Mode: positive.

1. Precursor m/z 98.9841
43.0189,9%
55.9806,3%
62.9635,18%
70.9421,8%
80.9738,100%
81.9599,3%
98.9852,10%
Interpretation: Reads as inorganic or metal-containing ion. (p = 0.80).

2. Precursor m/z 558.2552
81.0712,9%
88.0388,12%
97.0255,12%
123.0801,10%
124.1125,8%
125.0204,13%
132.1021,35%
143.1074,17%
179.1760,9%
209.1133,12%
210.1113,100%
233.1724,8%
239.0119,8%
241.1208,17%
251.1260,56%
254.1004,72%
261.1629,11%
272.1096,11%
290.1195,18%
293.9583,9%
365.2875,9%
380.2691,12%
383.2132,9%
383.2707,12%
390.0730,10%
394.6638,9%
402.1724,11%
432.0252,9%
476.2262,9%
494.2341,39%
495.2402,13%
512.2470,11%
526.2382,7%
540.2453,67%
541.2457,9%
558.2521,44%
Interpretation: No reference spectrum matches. No formula scored well. Mass differences fit H2O to 540.2453. Low-mass fragments fit 132.1021 C6H14NO2+, 123.0801 C8H11O+, 88.0388 C3H6NO2+.

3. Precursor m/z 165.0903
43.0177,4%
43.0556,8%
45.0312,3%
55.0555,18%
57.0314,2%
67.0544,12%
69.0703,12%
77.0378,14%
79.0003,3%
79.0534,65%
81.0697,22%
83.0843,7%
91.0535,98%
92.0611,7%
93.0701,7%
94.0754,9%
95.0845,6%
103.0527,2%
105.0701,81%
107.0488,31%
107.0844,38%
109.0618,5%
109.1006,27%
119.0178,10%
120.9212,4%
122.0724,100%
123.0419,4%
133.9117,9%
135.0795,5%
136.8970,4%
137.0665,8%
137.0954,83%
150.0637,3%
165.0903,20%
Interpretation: C10H13O2+; most likely C10H12O2 as [M+H]+. No structure assigned. (p = 0.80).
Assigned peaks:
- 67.0544 C5H7+
- 69.0703 C5H9+
- 77.0378 C6H5+
- 79.0534 C6H7+
- 81.0697 C6H9+
- 91.0535 C7H7+
- 93.0701 C7H9+
- 95.0845 C7H11+
- 105.0701 C8H9+
- 107.0488 C7H7O+
- 107.0844 C8H11+
- 109.1006 C8H13+
- 122.0724 C8H10O+•
- 135.0795 C9H11O+
- 137.0954 C9H13O+
- 165.0903 C10H13O2+ precursor

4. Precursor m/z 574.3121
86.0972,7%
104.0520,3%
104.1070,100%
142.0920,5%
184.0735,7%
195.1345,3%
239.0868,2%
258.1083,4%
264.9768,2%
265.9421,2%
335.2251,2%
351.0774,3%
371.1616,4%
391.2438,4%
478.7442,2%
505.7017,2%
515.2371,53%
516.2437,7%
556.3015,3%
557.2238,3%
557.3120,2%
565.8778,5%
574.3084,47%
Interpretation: Tentatively the lipid LPC 18:2;O2 (C26H50NO9P, [M+Na]+). (p = 0.75).
Assigned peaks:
- 86.0972 C5H12N+
- 104.1070 C5H14NO+
- 515.2371 C23H41NaO9P+
- 574.3084 C26H50NNaO9P+ precursor

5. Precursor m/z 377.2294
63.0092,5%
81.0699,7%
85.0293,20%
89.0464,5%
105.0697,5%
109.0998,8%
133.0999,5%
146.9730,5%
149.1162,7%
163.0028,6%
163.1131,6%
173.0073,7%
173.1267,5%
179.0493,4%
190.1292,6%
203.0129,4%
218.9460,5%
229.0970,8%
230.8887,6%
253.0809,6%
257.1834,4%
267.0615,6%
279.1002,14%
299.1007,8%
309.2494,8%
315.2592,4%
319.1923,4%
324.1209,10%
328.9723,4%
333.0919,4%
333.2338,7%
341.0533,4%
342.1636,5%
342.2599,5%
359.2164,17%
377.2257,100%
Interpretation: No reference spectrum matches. No formula scored well. Low-mass fragments fit 149.1162 C7H17O3+, 105.0697 C8H9+, 81.0699 C6H9+.

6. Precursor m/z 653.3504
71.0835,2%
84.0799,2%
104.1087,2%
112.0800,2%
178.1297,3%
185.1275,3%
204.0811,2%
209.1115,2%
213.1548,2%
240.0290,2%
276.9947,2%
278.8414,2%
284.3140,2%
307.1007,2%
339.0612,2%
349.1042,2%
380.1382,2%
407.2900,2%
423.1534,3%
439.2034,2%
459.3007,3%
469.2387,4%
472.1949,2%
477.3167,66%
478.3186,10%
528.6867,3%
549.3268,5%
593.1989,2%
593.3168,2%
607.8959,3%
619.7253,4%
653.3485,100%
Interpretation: Ion formula probably C32H54NaO12+. (p = 0.59).
Assigned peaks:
- 469.2387 C22H38NaO9+
- 477.3167 C26H46NaO6+
- 549.3268 C27H49O11+
- 653.3485 C32H54NaO12+ precursor

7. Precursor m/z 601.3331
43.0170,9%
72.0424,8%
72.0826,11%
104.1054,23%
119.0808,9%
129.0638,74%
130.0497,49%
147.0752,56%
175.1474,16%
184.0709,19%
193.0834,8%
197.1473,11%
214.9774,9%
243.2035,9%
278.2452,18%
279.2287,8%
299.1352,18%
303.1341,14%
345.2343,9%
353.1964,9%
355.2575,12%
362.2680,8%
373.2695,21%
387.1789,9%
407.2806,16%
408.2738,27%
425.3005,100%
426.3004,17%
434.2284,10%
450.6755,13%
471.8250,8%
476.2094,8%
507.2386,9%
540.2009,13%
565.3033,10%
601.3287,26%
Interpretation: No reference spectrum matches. No formula scored well. Mass differences fit C6H8O6 to 425.3005. Low-mass fragments fit 130.0497 C5H8NO3+, 119.0808 C4H11N2O2+.

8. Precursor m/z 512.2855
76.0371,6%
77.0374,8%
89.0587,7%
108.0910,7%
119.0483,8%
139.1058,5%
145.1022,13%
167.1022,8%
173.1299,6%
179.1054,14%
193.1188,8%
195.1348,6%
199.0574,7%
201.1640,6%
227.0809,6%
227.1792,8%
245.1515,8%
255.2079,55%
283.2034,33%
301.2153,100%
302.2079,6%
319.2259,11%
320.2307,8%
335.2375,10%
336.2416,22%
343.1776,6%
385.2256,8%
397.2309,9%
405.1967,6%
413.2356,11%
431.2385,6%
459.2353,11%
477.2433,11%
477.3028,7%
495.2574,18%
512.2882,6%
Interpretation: Ion formula probably C26H42NO9+. (p = 0.82).
Assigned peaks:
- 77.0374 C6H5+
- 89.0587 C4H9O2+
- 119.0483 C8H7O+
- 179.1054 C11H15O2+
- 201.1640 C15H21+
- 227.1792 C17H23+
- 301.2153 C20H29O2+
- 319.2259 C20H31O3+
- 335.2375 C24H31O+
- 459.2353 C26H35O7+
- 495.2574 C26H39O9+
- 512.2882 C26H42NO9+ precursor

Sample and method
Species: Homo sapiens
MS platform: 6545 Q-TOF LC/MS
Project: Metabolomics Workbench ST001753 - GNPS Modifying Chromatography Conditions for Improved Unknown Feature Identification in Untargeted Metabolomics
Tags: GNPS
Accession: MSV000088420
